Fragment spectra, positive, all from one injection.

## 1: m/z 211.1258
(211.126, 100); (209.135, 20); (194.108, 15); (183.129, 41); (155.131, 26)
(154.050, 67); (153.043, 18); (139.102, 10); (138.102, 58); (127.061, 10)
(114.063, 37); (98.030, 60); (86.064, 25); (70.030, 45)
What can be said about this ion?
No confident formula. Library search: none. Elutes at 285 s.

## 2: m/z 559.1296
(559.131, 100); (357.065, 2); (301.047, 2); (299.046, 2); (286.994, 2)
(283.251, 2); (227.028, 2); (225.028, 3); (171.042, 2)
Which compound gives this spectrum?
Best ion formula, uncertain: C26H25ClN6NaO3S+. This scan alone may not settle the call. (p = 0.69). Elutes at 374 s.
Peaks: 286.994 C10H5ClN4NaO3+; 559.131 precursor
Possible structures for C26H25ClN6O3S [M+Na]+ (probability): N#CCCN(C1CCCC1)S(=O)(=O)c1ccc(Nc2ncc3c(n2)-c2ccc(Cl)cc2NC(=O)C3)cc1, p=0.08; [C-]#[N+]CCN(C1CCCC1)S(=O)(=O)c1ccc(Nc2ncc3c(n2)-c2ccc(Cl)cc2NC(=O)C3)cc1, p=0.03; none of these, p=0.89

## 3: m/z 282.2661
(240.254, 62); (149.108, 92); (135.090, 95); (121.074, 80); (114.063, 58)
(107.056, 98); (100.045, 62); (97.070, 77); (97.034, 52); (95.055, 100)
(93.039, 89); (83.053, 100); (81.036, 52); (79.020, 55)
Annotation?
Mass differences fit C2H2O to 240.254. No confident formula. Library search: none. Elutes at 359 s.

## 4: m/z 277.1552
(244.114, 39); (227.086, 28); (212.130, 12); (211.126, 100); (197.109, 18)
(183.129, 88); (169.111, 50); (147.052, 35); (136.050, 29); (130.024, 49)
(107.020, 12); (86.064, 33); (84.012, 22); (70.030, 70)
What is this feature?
No confident formula. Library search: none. Elutes at 156 s.

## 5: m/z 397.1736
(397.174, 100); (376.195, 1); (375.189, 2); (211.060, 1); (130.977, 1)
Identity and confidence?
Best ion formula, uncertain: C20H26N2NaO5+. This scan alone may not settle the call. Elutes at 277 s.

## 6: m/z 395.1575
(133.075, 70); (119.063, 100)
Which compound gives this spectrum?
Best ion formula, uncertain: C20H24N2NaO5+. This scan alone may not settle the call. Some main peaks are unassigned, so the spectrum may be mixed. Elutes at 343 s.

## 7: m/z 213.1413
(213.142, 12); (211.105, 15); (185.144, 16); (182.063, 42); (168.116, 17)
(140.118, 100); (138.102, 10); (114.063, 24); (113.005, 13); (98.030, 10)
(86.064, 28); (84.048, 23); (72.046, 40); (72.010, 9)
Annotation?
No confident formula. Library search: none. Elutes at 182 s.

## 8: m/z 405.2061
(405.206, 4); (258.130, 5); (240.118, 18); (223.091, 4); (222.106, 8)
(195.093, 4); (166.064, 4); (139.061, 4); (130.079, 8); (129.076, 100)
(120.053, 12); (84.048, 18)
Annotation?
Likely magnesium adduct ion: MgC14H34N2O8Na+. (p = 0.58). Elutes at 135 s.

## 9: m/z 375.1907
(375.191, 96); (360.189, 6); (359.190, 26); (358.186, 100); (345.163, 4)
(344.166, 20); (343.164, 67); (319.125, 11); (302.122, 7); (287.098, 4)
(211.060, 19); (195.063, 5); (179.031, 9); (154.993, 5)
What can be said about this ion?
Best ion formula, uncertain: C20H27N2O5+. Another ion of the same compound would help confirm this. Elutes at 280 s.

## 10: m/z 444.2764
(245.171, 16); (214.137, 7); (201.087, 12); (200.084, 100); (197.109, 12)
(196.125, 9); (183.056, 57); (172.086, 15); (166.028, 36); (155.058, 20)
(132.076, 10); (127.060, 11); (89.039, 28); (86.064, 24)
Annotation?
Low-mass fragments fit 172.086 C10H10N3+, 89.039 C7H5+. No confident formula. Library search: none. Elutes at 161 s.

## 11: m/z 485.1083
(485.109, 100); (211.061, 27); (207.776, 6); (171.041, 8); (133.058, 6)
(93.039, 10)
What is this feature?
Reads as siloxane background ion. This scan alone may not settle the call. (p = 0.93). Elutes at 347 s.

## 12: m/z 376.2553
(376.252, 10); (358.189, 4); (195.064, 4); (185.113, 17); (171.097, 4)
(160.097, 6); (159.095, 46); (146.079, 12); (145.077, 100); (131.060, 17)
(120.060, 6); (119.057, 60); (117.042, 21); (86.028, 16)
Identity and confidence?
Low-mass fragments fit 145.077 C9H9N2+, 131.060 C8H7N2+. No confident formula. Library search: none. Elutes at 341 s.

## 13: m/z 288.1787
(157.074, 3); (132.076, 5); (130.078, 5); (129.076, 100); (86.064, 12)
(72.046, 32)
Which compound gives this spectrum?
Likely magnesium adduct ion: MgC13H28O5+. (p = 0.64). Elutes at 135 s.

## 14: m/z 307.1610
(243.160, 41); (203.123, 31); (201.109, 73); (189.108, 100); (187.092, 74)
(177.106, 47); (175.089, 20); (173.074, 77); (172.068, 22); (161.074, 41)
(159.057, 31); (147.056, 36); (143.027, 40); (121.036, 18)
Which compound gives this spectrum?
No confident formula. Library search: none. Elutes at 265 s.

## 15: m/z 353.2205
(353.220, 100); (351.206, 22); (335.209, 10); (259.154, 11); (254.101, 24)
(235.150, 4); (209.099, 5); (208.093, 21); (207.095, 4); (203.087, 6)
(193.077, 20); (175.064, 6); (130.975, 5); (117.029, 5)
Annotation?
Mass differences fit H2O to 335.209. No confident formula. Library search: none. Elutes at 244 s.

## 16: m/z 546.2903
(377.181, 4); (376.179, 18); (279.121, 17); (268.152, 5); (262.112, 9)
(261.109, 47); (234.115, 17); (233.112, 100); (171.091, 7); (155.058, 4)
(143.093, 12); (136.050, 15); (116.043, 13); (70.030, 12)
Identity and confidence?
Low-mass fragments fit 171.091 C11H11N2+, 143.093 C5H11N4O+, 136.050 C6H6N3O+. No confident formula. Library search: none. Elutes at 161 s.

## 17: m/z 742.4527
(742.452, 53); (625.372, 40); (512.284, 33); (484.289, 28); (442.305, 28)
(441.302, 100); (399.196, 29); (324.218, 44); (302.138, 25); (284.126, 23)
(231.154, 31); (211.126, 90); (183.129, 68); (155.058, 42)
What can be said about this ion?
Best ion formula, uncertain: C38H60N7O8+. The call may need more than this one scan. (p = 0.54). Elutes at 209 s.
Peaks: 155.058 C7H9NO3+•; 302.138 C17H20NO4+; 399.196 C27H27O3+; 484.289 C21H38N7O6+; 742.452 precursor
Possible structures for C38H59N7O8 [M+H]+ (probability): CCC(C)C(NC(=O)C(NC(=O)C1CCCN1C(=O)C(Cc1ccccc1)NC(=O)C1CCCN1C(=O)CN)C(C)CC)C(=O)NC(C(=O)O)C(C)C, p=0.11; CCC(C)C(NC(=O)C1CCCN1C(=O)C(Cc1ccccc1)NC(=O)C1CCCN1C(=O)CN)C(=O)NC(CC(C)C)C(=O)NC(C(=O)O)C(C)C, p=0.06; none of these, p=0.83

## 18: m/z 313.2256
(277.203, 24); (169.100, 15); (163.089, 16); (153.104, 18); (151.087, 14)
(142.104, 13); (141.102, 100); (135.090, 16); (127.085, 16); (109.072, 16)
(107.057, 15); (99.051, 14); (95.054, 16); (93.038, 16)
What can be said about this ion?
Mass differences fit 2 H2O to 277.203. Low-mass fragments fit 141.102 C7H13N2O+. No confident formula. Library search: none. Elutes at 245 s.

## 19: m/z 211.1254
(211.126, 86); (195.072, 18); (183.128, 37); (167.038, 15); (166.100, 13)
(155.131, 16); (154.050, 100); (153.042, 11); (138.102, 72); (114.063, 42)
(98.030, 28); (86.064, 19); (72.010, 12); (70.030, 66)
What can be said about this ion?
No confident formula. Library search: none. Elutes at 161 s.

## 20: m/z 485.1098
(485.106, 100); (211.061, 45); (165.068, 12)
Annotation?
Reads as siloxane background ion. This scan alone may not settle the call. (p = 0.93). Elutes at 349 s.

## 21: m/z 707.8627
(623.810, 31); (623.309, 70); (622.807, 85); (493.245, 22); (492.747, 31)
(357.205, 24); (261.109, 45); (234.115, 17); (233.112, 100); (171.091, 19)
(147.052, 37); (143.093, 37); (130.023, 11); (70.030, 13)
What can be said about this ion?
Low-mass fragments fit 143.093 C5H11N4O+. No confident formula. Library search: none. Elutes at 167 s.

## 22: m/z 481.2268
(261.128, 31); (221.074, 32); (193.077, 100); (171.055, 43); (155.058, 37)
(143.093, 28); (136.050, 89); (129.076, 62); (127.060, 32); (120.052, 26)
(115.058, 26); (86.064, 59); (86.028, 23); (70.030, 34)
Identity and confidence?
Low-mass fragments fit 143.093 C5H11N4O+. No confident formula. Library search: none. Elutes at 147 s.

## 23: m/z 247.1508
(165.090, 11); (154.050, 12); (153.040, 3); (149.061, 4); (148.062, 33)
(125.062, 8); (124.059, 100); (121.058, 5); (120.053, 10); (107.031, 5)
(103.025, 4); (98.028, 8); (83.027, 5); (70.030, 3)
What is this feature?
No confident formula. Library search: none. Elutes at 406 s.

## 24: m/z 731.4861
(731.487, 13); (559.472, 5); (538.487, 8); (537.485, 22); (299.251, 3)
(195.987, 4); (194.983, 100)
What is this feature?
Best ion formula, uncertain: C37H73NaO10P+. Elutes at 409 s.
Peaks: 537.485 C32H66NaO4+; 559.472 C36H63O4+; 731.487 precursor

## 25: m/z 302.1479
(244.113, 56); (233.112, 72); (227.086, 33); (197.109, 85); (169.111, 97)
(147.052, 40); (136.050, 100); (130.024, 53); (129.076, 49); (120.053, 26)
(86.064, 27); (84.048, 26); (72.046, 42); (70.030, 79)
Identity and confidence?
No confident formula. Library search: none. Elutes at 147 s.

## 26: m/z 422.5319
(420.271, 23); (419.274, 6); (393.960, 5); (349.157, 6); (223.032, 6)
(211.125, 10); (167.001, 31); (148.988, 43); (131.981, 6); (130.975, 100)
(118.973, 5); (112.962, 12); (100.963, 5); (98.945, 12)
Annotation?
Reads as inorganic or metal-containing ion. (p = 0.80). Elutes at 292 s.

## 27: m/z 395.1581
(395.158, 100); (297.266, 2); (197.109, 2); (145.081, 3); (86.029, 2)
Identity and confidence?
Best ion formula, uncertain: C20H24N2NaO5+. This scan alone may not settle the call. Elutes at 340 s.

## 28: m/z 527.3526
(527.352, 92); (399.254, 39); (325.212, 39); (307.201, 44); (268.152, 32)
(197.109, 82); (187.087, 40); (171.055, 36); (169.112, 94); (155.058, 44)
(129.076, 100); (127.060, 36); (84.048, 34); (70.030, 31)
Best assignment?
No confident formula. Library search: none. Elutes at 138 s.

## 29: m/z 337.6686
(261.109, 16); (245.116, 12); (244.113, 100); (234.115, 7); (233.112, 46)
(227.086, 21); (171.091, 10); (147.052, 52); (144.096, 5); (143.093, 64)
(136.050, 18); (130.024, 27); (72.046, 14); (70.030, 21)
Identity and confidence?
Low-mass fragments fit 136.050 C6H6N3O+. No confident formula. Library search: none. Elutes at 150 s.

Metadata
Species: Staphylococcus sp.
Mass spectrometer: impact HD
Sample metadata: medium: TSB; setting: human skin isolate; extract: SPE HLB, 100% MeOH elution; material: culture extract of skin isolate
Dataset: Human Skin Microbiome Isolates
MassIVE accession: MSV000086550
